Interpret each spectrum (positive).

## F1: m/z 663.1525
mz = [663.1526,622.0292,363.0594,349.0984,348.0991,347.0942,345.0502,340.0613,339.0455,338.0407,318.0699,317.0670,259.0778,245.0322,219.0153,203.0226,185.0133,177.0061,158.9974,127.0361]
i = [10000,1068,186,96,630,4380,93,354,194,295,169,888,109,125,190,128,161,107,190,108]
assignment = ["C28H32NaO17+ precursor","","","","","","","","","","","C16H13O7+","","","","","","","",""]
-> Tentatively Isorhamnetin 3-gentiobioside, COc1cc(-c2oc3cc(O)cc(O)c3c(=O)c2OC2OC(COC3OC(CO)C(O)C(O)C3O)C(O)C(O)C2O)ccc1O or a related isomer (C28H32O17, [M+Na]+). Class: Flavonoids. Estimated probability 0.52. tR 228 s.
Possible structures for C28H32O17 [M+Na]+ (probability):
- Isorhamnetin 3-gentiobioside, COc1cc(-c2oc3cc(O)cc(O)c3c(=O)c2OC2OC(COC3OC(CO)C(O)C(O)C3O)C(O)C(O)C2O)ccc1O: 0.17
- COc1cc(O)c2c(=O)c(OC3OC(COC4OC(CO)C(O)C(O)C4O)C(O)C(O)C3O)c(-c3ccc(O)c(O)c3)oc2c1: 0.13
- not listed: 0.70

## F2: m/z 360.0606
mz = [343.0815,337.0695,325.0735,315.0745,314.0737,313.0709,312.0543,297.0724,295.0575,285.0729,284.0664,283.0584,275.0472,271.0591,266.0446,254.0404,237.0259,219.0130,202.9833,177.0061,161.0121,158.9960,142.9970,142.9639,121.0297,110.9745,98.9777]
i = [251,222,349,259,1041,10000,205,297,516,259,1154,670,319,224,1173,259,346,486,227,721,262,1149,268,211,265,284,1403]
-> Formula: undetermined. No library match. tR 232 s.

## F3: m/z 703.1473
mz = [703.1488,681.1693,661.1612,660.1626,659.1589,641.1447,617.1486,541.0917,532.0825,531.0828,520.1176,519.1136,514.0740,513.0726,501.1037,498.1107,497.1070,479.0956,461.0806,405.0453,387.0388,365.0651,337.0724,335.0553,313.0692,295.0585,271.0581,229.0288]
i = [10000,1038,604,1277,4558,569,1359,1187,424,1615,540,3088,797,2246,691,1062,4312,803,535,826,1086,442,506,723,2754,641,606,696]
assignment = ["C30H32NaO18+ precursor","","","","C29H32NaO16+","C29H30NaO15+","","C24H22NaO13+","","","","","","","","","","","","","","","","C19H11O6+","","","",""]
-> Likely formula C30H32O18 ([M+Na]+, ion C30H32NaO18+). Estimated probability 0.74. tR 232 s.

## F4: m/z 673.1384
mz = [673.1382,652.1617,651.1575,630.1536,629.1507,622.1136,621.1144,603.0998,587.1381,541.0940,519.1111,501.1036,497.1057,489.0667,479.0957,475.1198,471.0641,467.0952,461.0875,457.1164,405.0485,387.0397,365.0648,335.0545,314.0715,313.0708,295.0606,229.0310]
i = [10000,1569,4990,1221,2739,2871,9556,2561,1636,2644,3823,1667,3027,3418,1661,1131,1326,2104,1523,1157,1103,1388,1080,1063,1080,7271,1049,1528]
assignment = ["C29H30NaO17+ precursor","","","","C28H30NaO15+","","","","","C24H22NaO13+","","","C23H22NaO11+","","","","C15H19O17+","","","","","","","","","C17H13O6+","C17H11O5+","C7H10NaO7+"]
-> Composition C29H30NaO17+; not identified further. Estimated probability 0.98. tR 237 s.

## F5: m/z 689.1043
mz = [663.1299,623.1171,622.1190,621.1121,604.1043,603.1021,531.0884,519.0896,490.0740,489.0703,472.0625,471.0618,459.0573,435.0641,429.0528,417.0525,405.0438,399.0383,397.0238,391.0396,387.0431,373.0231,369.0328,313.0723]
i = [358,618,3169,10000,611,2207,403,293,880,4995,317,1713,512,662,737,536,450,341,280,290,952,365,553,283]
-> Neutral losses: C3H2O3 to 603.1021. Formula candidates: C27H29O19S+, score 0.09. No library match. tR 237 s.

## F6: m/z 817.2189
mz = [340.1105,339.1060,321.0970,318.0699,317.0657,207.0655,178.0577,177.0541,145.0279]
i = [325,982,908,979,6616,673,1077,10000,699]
assignment = ["","C16H19O8+","C16H17O7+","","C16H13O7+","C11H11O4+","","C10H9O3+","C9H5O2+"]
-> Tentatively COc1cc(C=CC(=O)OCC2OC(OC3C(Oc4c(-c5ccc(O)c(OC)c5)oc5cc(O)cc(O)c5c4=O)OC(CO)C(O)C3O)C(O)C(O)C2O)ccc1O or a related isomer (C38H40O20, [M+H]+). Class: Flavonoids. Estimated probability 0.53. tR 258 s.
Possible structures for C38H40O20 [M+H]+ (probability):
- COc1cc(C=CC(=O)OCC2OC(OC3C(Oc4c(-c5ccc(O)c(OC)c5)oc5cc(O)cc(O)c5c4=O)OC(CO)C(O)C3O)C(O)C(O)C2O)ccc1O: 0.17
- COc1cc(C=CC(=O)OCC2OC(Oc3c(-c4ccc(O)c(OC)c4)oc4cc(O)cc(O)c4c3=O)C(OC3OC(CO)C(O)C(O)C3O)C(O)C2O)ccc1O (in silico): 0.03
- COc1cc(C=CC(=O)OCC2OC(Oc3c(-c4ccc(O)c(OC)c4)oc4cc(OC5OC(CO)C(O)C(O)C5O)cc(O)c4c3=O)C(O)C(O)C2O)ccc1O (in silico): 0.03
- not listed: 0.77

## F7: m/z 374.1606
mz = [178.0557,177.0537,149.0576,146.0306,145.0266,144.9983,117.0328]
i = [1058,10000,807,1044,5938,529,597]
assignment = ["","C10H9O3+","","","","","C8H5O+"]
-> Best ion formula, uncertain: C20H24NO6+. This ion alone may not settle the call. Estimated probability 0.54. tR 270 s.

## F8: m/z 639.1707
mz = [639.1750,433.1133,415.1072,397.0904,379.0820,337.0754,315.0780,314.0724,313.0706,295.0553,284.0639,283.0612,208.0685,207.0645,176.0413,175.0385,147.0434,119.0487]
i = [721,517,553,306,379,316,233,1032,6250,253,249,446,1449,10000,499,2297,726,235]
assignment = ["C32H31O14+ precursor","C21H21O10+","","","","","","","C17H13O6+","","","C16H11O5+","","C11H11O4+","","C10H7O3+","C9H7O2+",""]
-> Tentatively COc1cc(C=CC(=O)OC2C(c3c(O)cc4oc(-c5ccc(O)cc5)cc(=O)c4c3O)OC(CO)C(O)C2O)cc(OC)c1O or a related isomer (C32H30O14, [M+H]+). Class: Flavonoids. Estimated probability 0.53. tR 284 s.
Possible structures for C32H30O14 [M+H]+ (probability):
- COc1cc(C=CC(=O)OC2C(c3c(O)cc4oc(-c5ccc(O)cc5)cc(=O)c4c3O)OC(CO)C(O)C2O)cc(OC)c1O: 0.35
- COc1cc(C=CC(=O)Oc2cc3oc(-c4ccc(O)cc4)cc(=O)c3c(O)c2C2OC(CO)C(O)C(O)C2O)cc(OC)c1O: 0.04
- COc1cc(C=CC(=O)OCC2OC(c3c(O)cc4oc(-c5ccc(O)cc5)cc(=O)c4c3O)C(O)C(O)C2O)cc(OC)c1O (in silico): 0.03
- not listed: 0.58

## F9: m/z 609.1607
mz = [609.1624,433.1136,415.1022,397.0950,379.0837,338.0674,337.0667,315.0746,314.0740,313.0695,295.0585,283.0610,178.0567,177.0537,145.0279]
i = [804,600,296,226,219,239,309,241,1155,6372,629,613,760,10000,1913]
assignment = ["C31H29O13+ precursor","C21H21O10+","","","","","","","","C17H13O6+","C17H11O5+","C16H11O5+","","C10H9O3+","C9H5O2+"]
-> Tentatively Vitexin 2''-O-(E)-ferulate, COc1cc(C=CC(=O)OC2C(c3c(O)cc4oc(-c5ccc(O)cc5)cc(=O)c4c3O)OC(CO)C(O)C2O)ccc1O or a related isomer (C31H28O13, [M+H]+). Class: Flavonoids. Estimated probability 0.53. tR 285 s.
Possible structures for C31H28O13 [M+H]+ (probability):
- COc1cc(C=CC(=O)OC2C(c3c(O)cc(O)c4c(=O)cc(-c5ccc(O)cc5)oc34)OC(CO)C(O)C2O)ccc1O: 0.26
- Vitexin 2''-O-(E)-ferulate, COc1cc(C=CC(=O)OC2C(c3c(O)cc4oc(-c5ccc(O)cc5)cc(=O)c4c3O)OC(CO)C(O)C2O)ccc1O: 0.07
- not listed: 0.67

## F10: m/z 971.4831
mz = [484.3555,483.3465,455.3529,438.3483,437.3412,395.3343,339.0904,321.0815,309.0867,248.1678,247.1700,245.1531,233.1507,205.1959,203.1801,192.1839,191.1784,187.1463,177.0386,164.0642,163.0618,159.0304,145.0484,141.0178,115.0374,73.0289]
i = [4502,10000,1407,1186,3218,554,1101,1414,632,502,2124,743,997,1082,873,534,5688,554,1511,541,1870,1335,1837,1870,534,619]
assignment = ["","C31H47O4+","C30H47O3+","","C30H45O2+","","C12H19O11+","C12H17O10+","","","C16H23O2+","C16H21O2+","","C15H25+","C15H23+","","C14H23+","","C6H9O6+","","","","C6H9O4+","C6H5O4+","","C3H5O2+"]
-> Tentatively COC(=O)C1(C)CCC2(C(=O)OC3OC(CO)C(O)C(O)C3O)CCC3(C)C(=CCC4C5(C)CCC(OC6OC(C(=O)O)C(O)C(OC7OCC(O)C(O)C7O)C6O)C(C)(C)C5CCC43C)C2C1 or a related isomer (C48H74O20, [M+H]+). Class: Prenol lipids. Estimated probability 0.50. tR 295 s.
Possible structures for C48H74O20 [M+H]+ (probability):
- COC(=O)C1(C)CCC2(C(=O)OC3OC(CO)C(O)C(O)C3O)CCC3(C)C(=CCC4C5(C)CCC(OC6OC(C(=O)O)C(O)C(OC7OCC(O)C(O)C7O)C6O)C(C)(C)C5CCC43C)C2C1: 0.34
- not listed: 0.66

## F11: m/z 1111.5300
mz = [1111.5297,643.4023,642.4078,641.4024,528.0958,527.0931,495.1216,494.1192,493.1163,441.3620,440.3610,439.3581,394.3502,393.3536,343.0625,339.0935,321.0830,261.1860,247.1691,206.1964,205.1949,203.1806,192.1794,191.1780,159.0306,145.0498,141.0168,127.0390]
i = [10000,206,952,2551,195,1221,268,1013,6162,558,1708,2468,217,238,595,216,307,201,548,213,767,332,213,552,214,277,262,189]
assignment = ["C53H84NaO23+ precursor","","","","","","","","","","","C30H47O2+","","","","","C12H17O10+","","C16H23O2+","","C15H25+","C15H23+","","","","C6H9O4+","",""]
-> Likely formula C53H84O23 ([M+Na]+, ion C53H84NaO23+). Class: Prenol lipids. Estimated probability 0.95. tR 315 s.
Possible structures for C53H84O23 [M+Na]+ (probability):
- CC1(C)CCC2(C(=O)OC3OC(CO)C(O)C(O)C3O)CCC3(C)C(=CCC4C5(C)CCC(OC6OC(C(=O)O)C(O)C(OC7OC(CO)C(O)C(O)C7O)C6OC6OC(CO)C(O)C6O)C(C)(C)C5CCC43C)C2C1: 0.14
- CC1(C)CCC2(C(=O)OC3OC(CO)C(O)C(O)C3O)CCC3(C)C(=CCC4C5(C)CCC(OC6OC(C(=O)O)C(O)C(OC7OCC(O)C(O)C7O)C6OC6OC(CO)C(O)C(O)C6O)C(C)(C)C5CCC43C)C2C1: 0.08
- CC1(C)CCC2(C(=O)OC3OC(CO)C(O)C(O)C3O)CCC3(C)C(=CCC4C5(C)CCC(OC6OC(C(=O)O)C(O)C(O)C6OC6OC(CO)C(O)C(O)C6OC6OCC(O)C(O)C6O)C(C)(C)C5CCC43C)C2C1: 0.06
- Kalopanax-Saponin F, CC1(C)CCC2(C(=O)OC3OC(CO)C(O)C(O)C3O)CCC3(C)C(=CCC4C5(C)CCC(OC6OC(C(=O)O)C(O)C(OC7OC(CO)C(O)C(O)C7O)C6OC6OCC(O)C(O)C6O)C(C)(C)C5CCC43C)C2C1: 0.06
- Stipuleanoside r2, CC1(C)CCC2(C(=O)OC3OC(CO)C(O)C(O)C3O)CCC3(C)C(=CCC4C5(C)CCC(OC6OC(C(=O)O)C(OC7OC(CO)C(O)C7O)C(OC7OC(CO)C(O)C(O)C7O)C6O)C(C)(C)C5CCC43C)C2C1: 0.04
- not listed: 0.62

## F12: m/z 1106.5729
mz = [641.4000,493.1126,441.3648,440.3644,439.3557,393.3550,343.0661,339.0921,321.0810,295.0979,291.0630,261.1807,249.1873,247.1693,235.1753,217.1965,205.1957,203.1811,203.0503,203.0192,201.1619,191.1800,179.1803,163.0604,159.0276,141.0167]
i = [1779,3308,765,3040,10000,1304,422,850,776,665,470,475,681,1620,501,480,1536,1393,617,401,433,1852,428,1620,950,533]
assignment = ["C38H57O8+","C26H21O10+","","","C30H47O2+","","C14H15O10+","C12H19O11+","C12H17O10+","C18H15O4+","C18H11O4+","","","C16H23O2+","","C16H25+","C15H25+","","","C7H7O7+","","C14H23+","C13H23+","C6H11O5+","C6H7O5+",""]
-> Tentatively CC1(C)CCC2(C(=O)OC3OC(CO)C(O)C(O)C3O)CCC3(C)C(=CCC4C5(C)CCC(OC6OC(C(=O)O)C(O)C(O)C6OC6OC(CO)C(O)C(O)C6OC6OCC(O)C(O)C6O)C(C)(C)C5CCC43C)C2C1 or a related isomer (C53H84O23, [M+NH4]+). Class: Prenol lipids. Estimated probability 0.51. tR 317 s.
Possible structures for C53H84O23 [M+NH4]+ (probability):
- CC1(C)CCC2(C(=O)OC3OC(CO)C(O)C(O)C3O)CCC3(C)C(=CCC4C5(C)CCC(OC6OC(C(=O)O)C(O)C(OC7OC(CO)C(O)C(O)C7O)C6OC6OC(CO)C(O)C6O)C(C)(C)C5CCC43C)C2C1: 0.21
- CC1(C)CCC2(C(=O)OC3OC(CO)C(O)C(O)C3O)CCC3(C)C(=CCC4C5(C)CCC(OC6OC(C(=O)O)C(O)C(O)C6OC6OC(CO)C(O)C(O)C6OC6OCC(O)C(O)C6O)C(C)(C)C5CCC43C)C2C1: 0.13
- Kalopanax-Saponin F, CC1(C)CCC2(C(=O)OC3OC(CO)C(O)C(O)C3O)CCC3(C)C(=CCC4C5(C)CCC(OC6OC(C(=O)O)C(O)C(OC7OC(CO)C(O)C(O)C7O)C6OC6OCC(O)C(O)C6O)C(C)(C)C5CCC43C)C2C1: 0.09
- Tarasaponin IV, CC1(C)CCC2(C(=O)OC3OC(CO)C(O)C(O)C3O)CCC3(C)C(=CCC4C5(C)CCC(OC6OC(C(=O)O)C(OC7OC(CO)C(O)C7O)C(O)C6OC6OC(CO)C(O)C(O)C6O)C(C)(C)C5CCC43C)C2C1: 0.08
- CC1(C)CCC2(C(=O)OC3OC(CO)C(O)C(O)C3O)CCC3(C)C(=CCC4C5(C)CCC(OC6OC(C(=O)O)C(O)C(OC7OCC(O)C(O)C7O)C6OC6OC(CO)C(O)C(O)C6O)C(C)(C)C5CCC43C)C2C1: 0.07
- not listed: 0.42

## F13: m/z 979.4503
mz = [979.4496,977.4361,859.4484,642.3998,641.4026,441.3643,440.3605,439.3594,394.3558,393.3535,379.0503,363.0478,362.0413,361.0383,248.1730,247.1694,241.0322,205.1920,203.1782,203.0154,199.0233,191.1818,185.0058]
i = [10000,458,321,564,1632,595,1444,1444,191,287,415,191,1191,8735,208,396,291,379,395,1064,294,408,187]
assignment = ["C47H72NaO20+ precursor","","","","","","","C30H47O2+","","","","","","","","C16H23O2+","","","","C5H8NaO7+","","",""]
-> [M+Na]+ of C47H72O20; probably Betavulgaroside III, CC1(C)CCC2(C(=O)OC3OC(CO)C(O)C(O)C3O)CCC3(C)C(=CCC4C5(C)CCC(OC6OC(C(=O)O)C(O)C(OC(OCC(=O)O)C(O)C(=O)O)C6O)C(C)(C)C5CCC43C)C2C1 or a near isomer. Class: Prenol lipids. Estimated probability 0.76. tR 327 s.
Possible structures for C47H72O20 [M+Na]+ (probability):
- Betavulgaroside III, CC1(C)CCC2(C(=O)OC3OC(CO)C(O)C(O)C3O)CCC3(C)C(=CCC4C5(C)CCC(OC6OC(C(=O)O)C(O)C(OC(OCC(=O)O)C(O)C(=O)O)C6O)C(C)(C)C5CCC43C)C2C1: 0.76
- not listed: 0.24

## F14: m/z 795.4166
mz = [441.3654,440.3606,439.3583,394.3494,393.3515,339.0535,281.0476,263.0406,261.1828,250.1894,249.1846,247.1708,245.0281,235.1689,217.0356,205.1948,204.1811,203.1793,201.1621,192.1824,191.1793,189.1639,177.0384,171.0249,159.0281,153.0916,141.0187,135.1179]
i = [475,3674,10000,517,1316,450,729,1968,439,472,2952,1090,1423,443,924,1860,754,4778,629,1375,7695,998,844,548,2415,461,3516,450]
assignment = ["","","C30H47O2+","","C29H45+","C11H15O12+","","C9H11O9+","C17H25O2+","","C16H25O2+","C16H23O2+","C9H9O8+","C15H23O2+","C8H9O7+","C15H25+","","C15H23+","C15H21+","","C14H23+","C14H21+","C6H9O6+","","C6H7O5+","C9H13O2+","C6H5O4+","C10H15+"]
-> Tentatively Betavulgaroside IV, CC1(C)CCC2(C(=O)O)CCC3(C)C(=CCC4C5(C)CCC(OC6OC(C(=O)O)C(O)C(OC(OCC(=O)O)C(O)C(=O)O)C6O)C(C)(C)C5CCC43C)C2C1 or a related isomer (C41H62O15, [M+H]+). Estimated probability 0.51. tR 327 s.
Possible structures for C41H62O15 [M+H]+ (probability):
- Betavulgaroside IV, CC1(C)CCC2(C(=O)O)CCC3(C)C(=CCC4C5(C)CCC(OC6OC(C(=O)O)C(O)C(OC(OCC(=O)O)C(O)C(=O)O)C6O)C(C)(C)C5CCC43C)C2C1: 0.51
- not listed: 0.49

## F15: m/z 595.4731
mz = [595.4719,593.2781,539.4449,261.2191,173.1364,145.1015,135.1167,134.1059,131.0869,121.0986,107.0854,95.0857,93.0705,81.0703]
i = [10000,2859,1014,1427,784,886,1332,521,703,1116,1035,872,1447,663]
assignment = ["C39H63O4+ precursor","","C36H59O3+","C18H29O+","","C11H13+","C10H15+","","","","C8H11+","C7H11+","C7H9+","C6H9+"]
-> Best ion formula, uncertain: C39H63O4+. Estimated probability 0.80. tR 577 s.

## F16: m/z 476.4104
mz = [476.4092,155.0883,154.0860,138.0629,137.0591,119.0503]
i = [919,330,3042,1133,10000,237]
assignment = ["C30H54NO3+ precursor","","C8H12NO2+","","C8H9O2+",""]
-> Best ion formula, uncertain: C30H54NO3+. Class: Phenols. Estimated probability 0.86. tR 600 s.

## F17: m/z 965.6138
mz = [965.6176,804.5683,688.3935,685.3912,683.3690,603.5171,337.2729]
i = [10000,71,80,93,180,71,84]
assignment = ["C53H90O13P+ precursor","","","","","","C21H37O3+"]
-> Best ion formula, uncertain: C53H90O13P+. Estimated probability 0.53. tR 639 s.

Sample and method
Source given for the study: food metagenome
Acquired on: maXis
Run details: method: dilution 1x; material: chard
Project: GFOP - subsets - Qemistree
Keywords: food, global foodomics
